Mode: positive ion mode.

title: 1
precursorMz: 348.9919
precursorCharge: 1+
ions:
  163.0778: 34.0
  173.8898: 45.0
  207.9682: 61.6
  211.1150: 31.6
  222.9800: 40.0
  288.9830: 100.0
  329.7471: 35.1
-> Reads as inorganic or metal-containing ion. Retention 5042 s.

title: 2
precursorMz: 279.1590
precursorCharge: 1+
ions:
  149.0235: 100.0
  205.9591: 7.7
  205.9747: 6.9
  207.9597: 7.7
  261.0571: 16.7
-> Likely formula C16H22O4 ([M+H]+, ion C16H23O4+). Retention 5047 s.
Peak formulas, by exact mass: m/z 149.0235 C8H5O3+
Ranked candidates for C16H22O4 [M+H]+: Diisobutyl phthalate, CC(C)COC(=O)c1ccccc1C(=O)OCC(C)C: 0.30 | Dibutyl phthalate, CCCCOC(=O)c1ccccc1C(=O)OCCCC: 0.08 | Octyl hydrogen phthalate, CCCCCCCCOC(=O)c1ccccc1C(=O)O: 0.07 | MEHP, CCCCC(CC)COC(=O)c1ccccc1C(=O)O: 0.05 | none of these: 0.50

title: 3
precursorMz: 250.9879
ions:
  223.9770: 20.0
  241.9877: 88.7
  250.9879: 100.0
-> Reads as inorganic or metal-containing ion. Retention 5056 s.

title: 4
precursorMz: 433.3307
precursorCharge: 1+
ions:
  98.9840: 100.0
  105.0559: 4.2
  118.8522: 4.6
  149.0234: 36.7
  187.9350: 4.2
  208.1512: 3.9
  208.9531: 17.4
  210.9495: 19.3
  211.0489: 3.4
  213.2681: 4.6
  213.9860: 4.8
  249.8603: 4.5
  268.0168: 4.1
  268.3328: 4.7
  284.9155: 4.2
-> Tentative composition C27H45O4+. This scan alone may not settle the call. Some main peaks are unassigned, so the spectrum may be mixed. Retention 5060 s.

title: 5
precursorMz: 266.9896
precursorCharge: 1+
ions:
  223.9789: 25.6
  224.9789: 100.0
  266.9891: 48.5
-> Reads as inorganic or metal-containing ion. Retention 5089 s.

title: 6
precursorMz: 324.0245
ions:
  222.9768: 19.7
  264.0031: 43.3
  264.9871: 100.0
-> Losses from the precursor: C2H4O2 to 264.0031. Formula candidates: C8H16KNO8P+ 0.55. The first would be C8H16NO8P as [M+K]+. If C8H16KNO8P+: assigned ions: 264.9871 C6H11KO7P+, 264.0031 C6H12KNO6P+, 222.9768 C4H9KO6P+. Retention 5093 s.

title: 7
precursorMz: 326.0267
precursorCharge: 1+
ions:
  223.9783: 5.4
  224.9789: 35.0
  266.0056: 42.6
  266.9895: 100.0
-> Losses from the precursor: C2H4O2 to 266.0056. Formula candidates: C14H7F3NO5+ 0.31. Retention 5100 s.

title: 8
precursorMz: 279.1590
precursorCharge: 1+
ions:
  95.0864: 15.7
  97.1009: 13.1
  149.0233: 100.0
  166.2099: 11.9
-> Likely formula C16H22O4 ([M+H]+, ion C16H23O4+). Class: Benzene and substituted derivatives. Retention 5108 s.
Peak formulas, by exact mass: m/z 149.0233 C8H5O3+ | m/z 97.1009 C7H13+ | m/z 95.0864 C7H11+
Ranked candidates for C16H22O4 [M+H]+: Dibutyl phthalate, CCCCOC(=O)c1ccccc1C(=O)OCCCC: 0.30 | Diisobutyl phthalate, CC(C)COC(=O)c1ccccc1C(=O)OCC(C)C: 0.09 | Octyl hydrogen phthalate, CCCCCCCCOC(=O)c1ccccc1C(=O)O: 0.06 | none of these: 0.55

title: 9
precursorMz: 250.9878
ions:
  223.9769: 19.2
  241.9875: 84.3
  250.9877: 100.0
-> Reads as inorganic or metal-containing ion. Retention 5117 s.

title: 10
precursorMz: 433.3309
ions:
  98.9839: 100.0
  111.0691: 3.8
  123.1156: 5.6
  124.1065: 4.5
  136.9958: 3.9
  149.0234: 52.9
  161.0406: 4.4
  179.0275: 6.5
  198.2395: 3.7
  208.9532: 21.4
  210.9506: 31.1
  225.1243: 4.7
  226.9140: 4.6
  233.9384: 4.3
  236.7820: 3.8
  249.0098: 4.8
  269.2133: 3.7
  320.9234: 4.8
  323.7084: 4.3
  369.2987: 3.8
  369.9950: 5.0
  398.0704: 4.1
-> Tentative composition C27H45O4+. This scan alone may not settle the call. Some main peaks are unassigned, so the spectrum may be mixed. Retention 5120 s.

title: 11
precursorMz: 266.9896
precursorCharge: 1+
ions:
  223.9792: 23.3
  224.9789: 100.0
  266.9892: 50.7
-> Reads as inorganic or metal-containing ion. Retention 5151 s.

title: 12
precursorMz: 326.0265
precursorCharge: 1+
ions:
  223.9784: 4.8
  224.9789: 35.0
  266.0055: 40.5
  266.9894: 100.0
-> Losses from the precursor: C2H4O2 to 266.0055. Formula candidates: C12H12N3O4S2+ 0.78. The first would be C12H11N3O4S2 as [M+H]+. If C12H12N3O4S2+: fragments: 266.9894 C10H7N2O3S2+, 266.0055 C10H8N3O2S2+, 224.9789 C8H5N2O2S2+, 223.9784 C4H6N3O4S2+. Retention 5163 s.

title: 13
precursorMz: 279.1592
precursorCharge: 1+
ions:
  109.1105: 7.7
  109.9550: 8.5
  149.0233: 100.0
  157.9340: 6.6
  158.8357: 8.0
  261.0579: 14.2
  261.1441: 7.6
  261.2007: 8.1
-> Likely formula C16H22O4 ([M+H]+, ion C16H23O4+). Class: Benzene and substituted derivatives. Retention 5171 s.
Peak formulas, by exact mass: m/z 149.0233 C8H5O3+
Ranked candidates for C16H22O4 [M+H]+: Octyl hydrogen phthalate, CCCCCCCCOC(=O)c1ccccc1C(=O)O: 0.30 | Dibutyl phthalate, CCCCOC(=O)c1ccccc1C(=O)OCCCC: 0.06 | Diisobutyl phthalate, CC(C)COC(=O)c1ccccc1C(=O)OCC(C)C: 0.06 | none of these: 0.58

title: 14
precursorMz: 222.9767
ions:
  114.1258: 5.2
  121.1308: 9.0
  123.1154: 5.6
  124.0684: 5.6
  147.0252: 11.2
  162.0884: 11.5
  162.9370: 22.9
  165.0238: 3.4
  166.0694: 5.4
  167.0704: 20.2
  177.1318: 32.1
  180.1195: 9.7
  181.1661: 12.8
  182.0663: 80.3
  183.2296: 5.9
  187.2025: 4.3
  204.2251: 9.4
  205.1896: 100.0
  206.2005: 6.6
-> Reads as inorganic or metal-containing ion. This scan alone may not settle the call. Retention 5177 s.

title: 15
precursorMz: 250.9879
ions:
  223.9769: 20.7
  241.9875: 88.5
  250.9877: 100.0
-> Reads as inorganic or metal-containing ion. Retention 5180 s.

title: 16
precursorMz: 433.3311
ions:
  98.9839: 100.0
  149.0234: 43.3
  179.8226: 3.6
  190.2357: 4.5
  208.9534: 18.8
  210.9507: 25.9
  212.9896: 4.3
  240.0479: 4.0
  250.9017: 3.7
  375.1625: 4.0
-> Tentative composition C27H45O4+. This scan alone may not settle the call. Some main peaks are unassigned, so the spectrum may be mixed. Retention 5183 s.

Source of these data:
Organism: Homo sapiens
Acquired on: LTQ Orbitrap Velos
Study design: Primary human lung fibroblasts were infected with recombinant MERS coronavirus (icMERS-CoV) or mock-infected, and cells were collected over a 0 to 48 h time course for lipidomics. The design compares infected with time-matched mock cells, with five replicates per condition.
Treatment: icMERS-CoV infection
Method: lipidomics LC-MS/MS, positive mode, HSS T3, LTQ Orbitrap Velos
Material: primary lung fibroblasts
Time: 24 h
Data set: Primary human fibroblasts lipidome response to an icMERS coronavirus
